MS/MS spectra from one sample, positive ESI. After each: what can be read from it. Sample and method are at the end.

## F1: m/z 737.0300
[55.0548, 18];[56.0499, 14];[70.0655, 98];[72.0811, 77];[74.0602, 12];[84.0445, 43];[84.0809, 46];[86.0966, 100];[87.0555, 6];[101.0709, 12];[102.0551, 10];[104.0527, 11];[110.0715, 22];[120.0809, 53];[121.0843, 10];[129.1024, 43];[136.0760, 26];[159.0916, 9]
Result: Low-mass fragments fit 159.0916 C10H11N2+, 136.0760 C8H10NO+, 129.1024 C6H13N2O+, 120.0809 C8H10N+, 110.0715 C5H8N3+, 102.0551 C4H8NO2+, 101.0709 C4H9N2O+, 87.0555 C3H7N2O+, 86.0966 C5H12N+, 84.0809 C5H10N+, 84.0445 C4H6NO+, 74.0602 C3H8NO+, 72.0811 C4H10N+, 70.0655 C4H8N+, 56.0499 C3H6N+, 55.0548 C4H7+. Possible markers: 136.0760 (tyrosine immonium), 120.0809 (phenylalanine immonium), 110.0715 (histidine immonium). tR 2.6 min.

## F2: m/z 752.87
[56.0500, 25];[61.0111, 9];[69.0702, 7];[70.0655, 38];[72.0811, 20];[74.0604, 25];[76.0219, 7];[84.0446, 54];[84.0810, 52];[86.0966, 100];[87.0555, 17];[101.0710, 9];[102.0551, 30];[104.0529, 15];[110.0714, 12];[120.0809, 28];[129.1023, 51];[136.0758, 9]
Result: Low-mass fragments fit 136.0758 C8H10NO+, 129.1023 C6H13N2O+, 120.0809 C8H10N+, 110.0714 C5H8N3+, 102.0551 C4H8NO2+, 101.0710 C4H9N2O+, 87.0555 C3H7N2O+, 86.0966 C5H12N+, 84.0810 C5H10N+, 84.0446 C4H6NO+, 74.0604 C3H8NO+, 72.0811 C4H10N+, 70.0655 C4H8N+, 69.0702 C5H9+, 56.0500 C3H6N+. Possible markers: 120.0809 (phenylalanine immonium), 86.0966 (leucine or isoleucine immonium), 84.0810 (lysine or pipecolate immonium). tR 2.6 min.

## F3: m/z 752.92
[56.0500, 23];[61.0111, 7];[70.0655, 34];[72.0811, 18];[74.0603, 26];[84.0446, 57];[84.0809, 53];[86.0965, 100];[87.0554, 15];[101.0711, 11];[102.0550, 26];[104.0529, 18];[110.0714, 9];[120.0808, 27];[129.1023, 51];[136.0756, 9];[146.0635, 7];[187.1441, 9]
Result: Low-mass fragments fit 129.1023 C6H13N2O+, 120.0808 C8H10N+, 110.0714 C5H8N3+, 102.0550 C4H8NO2+, 101.0711 C4H9N2O+, 87.0554 C3H7N2O+, 86.0965 C5H12N+, 84.0809 C5H10N+, 84.0446 C4H6NO+, 74.0603 C3H8NO+, 72.0811 C4H10N+, 70.0655 C4H8N+, 56.0500 C3H6N+. Possible markers: 120.0808 (phenylalanine immonium), 86.0965 (leucine or isoleucine immonium), 84.0809 (lysine or pipecolate immonium). tR 2.7 min.

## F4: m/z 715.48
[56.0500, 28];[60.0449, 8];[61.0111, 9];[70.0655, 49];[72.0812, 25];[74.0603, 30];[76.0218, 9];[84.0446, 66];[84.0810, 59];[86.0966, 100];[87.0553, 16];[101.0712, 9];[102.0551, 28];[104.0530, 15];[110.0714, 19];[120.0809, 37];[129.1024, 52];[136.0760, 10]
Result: Low-mass fragments fit 136.0760 C8H10NO+, 129.1024 C6H13N2O+, 120.0809 C8H10N+, 110.0714 C5H8N3+, 102.0551 C4H8NO2+, 101.0712 C4H9N2O+, 87.0553 C3H7N2O+, 86.0966 C5H12N+, 84.0810 C5H10N+, 84.0446 C4H6NO+, 74.0603 C3H8NO+, 72.0812 C4H10N+, 70.0655 C4H8N+, 60.0449 C2H6NO+, 56.0500 C3H6N+. Possible markers: 120.0809 (phenylalanine immonium), 110.0714 (histidine immonium), 86.0966 (leucine or isoleucine immonium). tR 2.7 min.

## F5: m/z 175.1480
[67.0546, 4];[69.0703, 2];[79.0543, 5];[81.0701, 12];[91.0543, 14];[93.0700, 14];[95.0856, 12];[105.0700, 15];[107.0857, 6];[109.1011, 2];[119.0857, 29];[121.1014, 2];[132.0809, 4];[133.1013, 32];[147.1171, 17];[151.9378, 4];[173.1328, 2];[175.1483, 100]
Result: Low-mass fragments fit 173.1328 C13H17+, 147.1171 C11H15+, 133.1013 C10H13+, 121.1014 C9H13+, 119.0857 C9H11+, 109.1011 C8H13+, 107.0857 C8H11+, 105.0700 C8H9+, 95.0856 C7H11+, 93.0700 C7H9+, 91.0543 C7H7+, 81.0701 C6H9+, 79.0543 C6H7+, 69.0703 C5H9+, 67.0546 C5H7+. Possible markers: 91.0543 (benzyl or tropylium). tR 2.8 min.

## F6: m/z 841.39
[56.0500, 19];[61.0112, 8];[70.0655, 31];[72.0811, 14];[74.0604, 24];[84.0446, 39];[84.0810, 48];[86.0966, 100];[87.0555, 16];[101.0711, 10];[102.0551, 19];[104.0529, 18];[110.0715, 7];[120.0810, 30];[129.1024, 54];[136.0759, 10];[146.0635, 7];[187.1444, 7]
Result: Low-mass fragments fit 136.0759 C8H10NO+, 129.1024 C6H13N2O+, 120.0810 C8H10N+, 110.0715 C5H8N3+, 102.0551 C4H8NO2+, 101.0711 C4H9N2O+, 87.0555 C3H7N2O+, 86.0966 C5H12N+, 84.0810 C5H10N+, 84.0446 C4H6NO+, 74.0604 C3H8NO+, 72.0811 C4H10N+, 70.0655 C4H8N+, 56.0500 C3H6N+. Possible markers: 120.0810 (phenylalanine immonium), 86.0966 (leucine or isoleucine immonium), 84.0810 (lysine or pipecolate immonium). tR 2.9 min.

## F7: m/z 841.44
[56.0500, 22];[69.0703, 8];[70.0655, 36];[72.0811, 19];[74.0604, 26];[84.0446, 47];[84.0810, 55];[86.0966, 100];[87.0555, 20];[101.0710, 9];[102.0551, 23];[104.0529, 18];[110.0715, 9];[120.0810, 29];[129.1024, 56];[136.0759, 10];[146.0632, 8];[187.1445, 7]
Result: Low-mass fragments fit 136.0759 C8H10NO+, 129.1024 C6H13N2O+, 120.0810 C8H10N+, 110.0715 C5H8N3+, 102.0551 C4H8NO2+, 101.0710 C4H9N2O+, 87.0555 C3H7N2O+, 86.0966 C5H12N+, 84.0810 C5H10N+, 84.0446 C4H6NO+, 74.0604 C3H8NO+, 72.0811 C4H10N+, 70.0655 C4H8N+, 69.0703 C5H9+, 56.0500 C3H6N+. Possible markers: 120.0810 (phenylalanine immonium), 86.0966 (leucine or isoleucine immonium), 84.0810 (lysine or pipecolate immonium). tR 2.9 min.

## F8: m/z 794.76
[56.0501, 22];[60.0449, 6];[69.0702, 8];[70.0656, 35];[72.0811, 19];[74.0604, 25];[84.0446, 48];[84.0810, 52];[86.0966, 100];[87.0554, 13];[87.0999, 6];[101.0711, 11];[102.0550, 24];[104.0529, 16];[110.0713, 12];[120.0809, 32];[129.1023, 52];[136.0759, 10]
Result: Low-mass fragments fit 136.0759 C8H10NO+, 129.1023 C6H13N2O+, 120.0809 C8H10N+, 110.0713 C5H8N3+, 102.0550 C4H8NO2+, 101.0711 C4H9N2O+, 87.0554 C3H7N2O+, 86.0966 C5H12N+, 84.0810 C5H10N+, 84.0446 C4H6NO+, 74.0604 C3H8NO+, 72.0811 C4H10N+, 70.0656 C4H8N+, 69.0702 C5H9+, 60.0449 C2H6NO+, 56.0501 C3H6N+. Possible markers: 120.0809 (phenylalanine immonium), 86.0966 (leucine or isoleucine immonium), 84.0810 (lysine or pipecolate immonium). tR 2.9 min.

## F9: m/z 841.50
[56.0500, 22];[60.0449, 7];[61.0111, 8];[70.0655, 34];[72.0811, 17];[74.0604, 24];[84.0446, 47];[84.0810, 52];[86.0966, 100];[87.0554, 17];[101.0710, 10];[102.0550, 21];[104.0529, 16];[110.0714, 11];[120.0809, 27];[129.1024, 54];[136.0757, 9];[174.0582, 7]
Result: Low-mass fragments fit 129.1024 C6H13N2O+, 120.0809 C8H10N+, 110.0714 C5H8N3+, 102.0550 C4H8NO2+, 101.0710 C4H9N2O+, 87.0554 C3H7N2O+, 86.0966 C5H12N+, 84.0810 C5H10N+, 84.0446 C4H6NO+, 74.0604 C3H8NO+, 72.0811 C4H10N+, 70.0655 C4H8N+, 60.0449 C2H6NO+, 56.0500 C3H6N+. Possible markers: 120.0809 (phenylalanine immonium), 86.0966 (leucine or isoleucine immonium), 84.0810 (lysine or pipecolate immonium). tR 2.9 min.

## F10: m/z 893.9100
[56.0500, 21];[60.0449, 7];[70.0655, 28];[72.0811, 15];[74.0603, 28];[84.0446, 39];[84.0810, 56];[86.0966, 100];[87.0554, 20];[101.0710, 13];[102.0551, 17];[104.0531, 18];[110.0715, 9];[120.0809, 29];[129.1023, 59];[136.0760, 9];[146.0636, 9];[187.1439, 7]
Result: Low-mass fragments fit 136.0760 C8H10NO+, 129.1023 C6H13N2O+, 120.0809 C8H10N+, 110.0715 C5H8N3+, 102.0551 C4H8NO2+, 101.0710 C4H9N2O+, 87.0554 C3H7N2O+, 86.0966 C5H12N+, 84.0810 C5H10N+, 84.0446 C4H6NO+, 74.0603 C3H8NO+, 72.0811 C4H10N+, 70.0655 C4H8N+, 60.0449 C2H6NO+, 56.0500 C3H6N+. Possible markers: 120.0809 (phenylalanine immonium), 86.0966 (leucine or isoleucine immonium), 84.0810 (lysine or pipecolate immonium). tR 2.9 min.

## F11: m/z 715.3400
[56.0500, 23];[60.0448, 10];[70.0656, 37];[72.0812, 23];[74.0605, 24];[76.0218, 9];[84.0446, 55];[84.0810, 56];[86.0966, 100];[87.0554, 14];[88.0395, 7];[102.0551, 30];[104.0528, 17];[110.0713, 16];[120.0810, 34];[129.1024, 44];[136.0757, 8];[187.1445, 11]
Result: Low-mass fragments fit 136.0757 C8H10NO+, 129.1024 C6H13N2O+, 120.0810 C8H10N+, 110.0713 C5H8N3+, 102.0551 C4H8NO2+, 88.0395 C3H6NO2+, 87.0554 C3H7N2O+, 86.0966 C5H12N+, 84.0810 C5H10N+, 84.0446 C4H6NO+, 74.0605 C3H8NO+, 72.0812 C4H10N+, 70.0656 C4H8N+, 60.0448 C2H6NO+, 56.0500 C3H6N+. Possible markers: 120.0810 (phenylalanine immonium), 110.0713 (histidine immonium), 86.0966 (leucine or isoleucine immonium). tR 2.9 min.

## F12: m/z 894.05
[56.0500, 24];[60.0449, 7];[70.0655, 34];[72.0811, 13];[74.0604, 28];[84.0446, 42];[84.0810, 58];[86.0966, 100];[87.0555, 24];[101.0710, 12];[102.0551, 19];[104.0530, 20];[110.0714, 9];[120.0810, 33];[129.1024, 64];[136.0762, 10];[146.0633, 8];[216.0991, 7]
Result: Low-mass fragments fit 136.0762 C8H10NO+, 129.1024 C6H13N2O+, 120.0810 C8H10N+, 110.0714 C5H8N3+, 102.0551 C4H8NO2+, 101.0710 C4H9N2O+, 87.0555 C3H7N2O+, 86.0966 C5H12N+, 84.0810 C5H10N+, 84.0446 C4H6NO+, 74.0604 C3H8NO+, 72.0811 C4H10N+, 70.0655 C4H8N+, 60.0449 C2H6NO+, 56.0500 C3H6N+. Possible markers: 120.0810 (phenylalanine immonium), 86.0966 (leucine or isoleucine immonium), 84.0810 (lysine or pipecolate immonium). tR 3.0 min.

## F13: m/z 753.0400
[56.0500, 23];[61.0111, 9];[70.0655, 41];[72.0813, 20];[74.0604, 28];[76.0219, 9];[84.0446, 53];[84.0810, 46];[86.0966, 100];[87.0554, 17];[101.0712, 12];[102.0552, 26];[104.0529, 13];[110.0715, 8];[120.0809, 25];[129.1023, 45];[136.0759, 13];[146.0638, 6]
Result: Low-mass fragments fit 136.0759 C8H10NO+, 129.1023 C6H13N2O+, 120.0809 C8H10N+, 110.0715 C5H8N3+, 102.0552 C4H8NO2+, 101.0712 C4H9N2O+, 87.0554 C3H7N2O+, 86.0966 C5H12N+, 84.0810 C5H10N+, 84.0446 C4H6NO+, 74.0604 C3H8NO+, 72.0813 C4H10N+, 70.0655 C4H8N+, 56.0500 C3H6N+. Possible markers: 120.0809 (phenylalanine immonium), 86.0966 (leucine or isoleucine immonium), 84.0810 (lysine or pipecolate immonium). tR 3.0 min.

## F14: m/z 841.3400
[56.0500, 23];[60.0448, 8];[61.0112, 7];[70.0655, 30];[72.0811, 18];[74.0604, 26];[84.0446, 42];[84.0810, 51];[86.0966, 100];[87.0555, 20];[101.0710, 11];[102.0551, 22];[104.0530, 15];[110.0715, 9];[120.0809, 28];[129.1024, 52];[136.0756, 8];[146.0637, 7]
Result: Low-mass fragments fit 129.1024 C6H13N2O+, 120.0809 C8H10N+, 110.0715 C5H8N3+, 102.0551 C4H8NO2+, 101.0710 C4H9N2O+, 87.0555 C3H7N2O+, 86.0966 C5H12N+, 84.0810 C5H10N+, 84.0446 C4H6NO+, 74.0604 C3H8NO+, 72.0811 C4H10N+, 70.0655 C4H8N+, 60.0448 C2H6NO+, 56.0500 C3H6N+. Possible markers: 120.0809 (phenylalanine immonium), 86.0966 (leucine or isoleucine immonium), 84.0810 (lysine or pipecolate immonium). tR 3.0 min.

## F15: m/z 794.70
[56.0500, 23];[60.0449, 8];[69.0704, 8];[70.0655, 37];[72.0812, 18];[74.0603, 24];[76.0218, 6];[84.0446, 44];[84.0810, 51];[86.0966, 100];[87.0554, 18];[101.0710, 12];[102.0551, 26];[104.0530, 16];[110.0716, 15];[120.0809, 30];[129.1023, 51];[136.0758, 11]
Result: Low-mass fragments fit 136.0758 C8H10NO+, 129.1023 C6H13N2O+, 120.0809 C8H10N+, 102.0551 C4H8NO2+, 101.0710 C4H9N2O+, 87.0554 C3H7N2O+, 86.0966 C5H12N+, 84.0810 C5H10N+, 84.0446 C4H6NO+, 74.0603 C3H8NO+, 72.0812 C4H10N+, 70.0655 C4H8N+, 69.0704 C5H9+, 60.0449 C2H6NO+, 56.0500 C3H6N+. Possible markers: 120.0809 (phenylalanine immonium), 86.0966 (leucine or isoleucine immonium), 84.0810 (lysine or pipecolate immonium). tR 3.1 min.

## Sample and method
Mass spectrometer: Q Exactive
Method: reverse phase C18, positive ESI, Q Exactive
Run type: blank
Data set: ABX 3D Mouse Plates 1-16
